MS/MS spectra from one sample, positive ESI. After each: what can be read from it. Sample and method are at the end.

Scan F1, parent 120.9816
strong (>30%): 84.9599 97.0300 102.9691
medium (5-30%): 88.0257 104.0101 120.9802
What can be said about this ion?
Likely inorganic or metal-containing ion. This scan alone may not settle the call. It comes off at 3.1 min.

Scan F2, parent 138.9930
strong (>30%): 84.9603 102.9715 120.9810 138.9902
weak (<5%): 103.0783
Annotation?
Reads as calcium adduct ion (CaCH7O5+). It comes off at 2.7 min.

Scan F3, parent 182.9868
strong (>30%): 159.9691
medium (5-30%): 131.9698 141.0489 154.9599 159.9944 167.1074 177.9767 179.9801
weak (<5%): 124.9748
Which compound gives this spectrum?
Likely inorganic or metal-containing ion. This scan alone may not settle the call. It comes off at 2.8 min.

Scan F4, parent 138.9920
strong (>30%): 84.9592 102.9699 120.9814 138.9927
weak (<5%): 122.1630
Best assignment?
Reads as calcium adduct ion (CaCH7O5+). It comes off at 3.8 min.

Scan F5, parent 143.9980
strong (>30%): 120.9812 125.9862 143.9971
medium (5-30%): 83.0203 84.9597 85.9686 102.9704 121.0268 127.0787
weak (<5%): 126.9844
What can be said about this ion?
Likely inorganic or metal-containing ion. This scan alone may not settle the call. It comes off at 2.7 min.

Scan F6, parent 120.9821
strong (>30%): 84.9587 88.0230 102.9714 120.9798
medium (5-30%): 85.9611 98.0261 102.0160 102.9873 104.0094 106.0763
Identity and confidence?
Likely inorganic or metal-containing ion. This scan alone may not settle the call. It comes off at 3.7 min.

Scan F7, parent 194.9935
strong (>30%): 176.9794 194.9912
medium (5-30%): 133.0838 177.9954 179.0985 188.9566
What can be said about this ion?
Likely inorganic or metal-containing ion. This scan alone may not settle the call. It comes off at 2.7 min.

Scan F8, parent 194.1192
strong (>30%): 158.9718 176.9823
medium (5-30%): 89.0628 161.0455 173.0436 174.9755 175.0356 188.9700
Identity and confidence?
Ion formula probably C11H16NO2+. Much of the strong signal is not assigned to this ion. It comes off at 3.1 min.

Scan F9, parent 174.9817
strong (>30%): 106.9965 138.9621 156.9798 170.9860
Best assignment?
Likely inorganic or metal-containing ion. It comes off at 3.9 min.

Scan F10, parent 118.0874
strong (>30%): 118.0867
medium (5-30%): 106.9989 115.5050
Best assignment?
Ion formula probably C5H12NO2+. This scan alone may not settle the call. It comes off at 3.9 min.

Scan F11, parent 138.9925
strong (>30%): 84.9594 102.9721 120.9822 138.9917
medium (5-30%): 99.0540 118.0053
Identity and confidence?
Reads as calcium adduct ion (CaCH7O5+). It comes off at 3.2 min.

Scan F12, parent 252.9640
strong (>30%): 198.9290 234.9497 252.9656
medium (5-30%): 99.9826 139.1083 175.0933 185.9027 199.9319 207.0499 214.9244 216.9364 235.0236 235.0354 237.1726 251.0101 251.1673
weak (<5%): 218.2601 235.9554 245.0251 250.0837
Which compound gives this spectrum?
Likely inorganic or metal-containing ion. This scan alone may not settle the call. It comes off at 3.3 min.

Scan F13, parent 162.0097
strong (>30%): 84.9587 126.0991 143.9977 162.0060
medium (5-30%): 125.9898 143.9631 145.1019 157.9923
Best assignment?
Likely metal adduct ion. It comes off at 3.5 min.

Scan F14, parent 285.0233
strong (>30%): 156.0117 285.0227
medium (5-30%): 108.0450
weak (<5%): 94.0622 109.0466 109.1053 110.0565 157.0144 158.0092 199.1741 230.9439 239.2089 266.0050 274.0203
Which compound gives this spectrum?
Likely Sulfachloropyridazine, Nc1ccc(S(=O)(=O)Nc2ccc(Cl)nn2)cc1 (C10H9ClN4O2S, [M+H]+). Class: Benzene and substituted derivatives. It comes off at 2.8 min.
Peak formulas, by exact mass: 108.0450 = C6H6NO+ | 156.0117 = C6H6NO2S+ (piece *S(=O)(=O)c1ccc(N)cc1) | 285.0227 = C10H10ClN4O2S+ (precursor)
Structure candidates for C10H9ClN4O2S [M+H]+, most likely first: Sulfachloropyridazine, Nc1ccc(S(=O)(=O)Nc2ccc(Cl)nn2)cc1 (88%) | Sulfaclozine, Nc1ccc(S(=O)(=O)Nc2cncc(Cl)n2)cc1 (4%) | none of these (8%)

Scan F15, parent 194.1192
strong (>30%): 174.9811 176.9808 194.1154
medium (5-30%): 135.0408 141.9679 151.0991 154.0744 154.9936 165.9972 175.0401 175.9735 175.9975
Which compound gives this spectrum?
Ion formula probably C11H16NO2+. This scan alone may not settle the call. Much of the strong signal is not assigned to this ion. It comes off at 3.9 min.

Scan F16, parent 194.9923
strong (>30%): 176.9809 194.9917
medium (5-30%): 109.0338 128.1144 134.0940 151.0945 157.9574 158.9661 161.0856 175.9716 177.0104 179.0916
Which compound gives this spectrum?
Ion formula probably C6H4NaO6+. This scan alone may not settle the call. It comes off at 3.4 min.

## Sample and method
Organism: Homo sapiens
Mass spectrometer: maXis
Study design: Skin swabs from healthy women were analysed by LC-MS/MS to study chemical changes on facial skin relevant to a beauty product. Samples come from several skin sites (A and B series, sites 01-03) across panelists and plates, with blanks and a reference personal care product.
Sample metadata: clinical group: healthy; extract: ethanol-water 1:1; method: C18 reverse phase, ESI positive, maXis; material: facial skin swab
Title: Shiseido skin samples
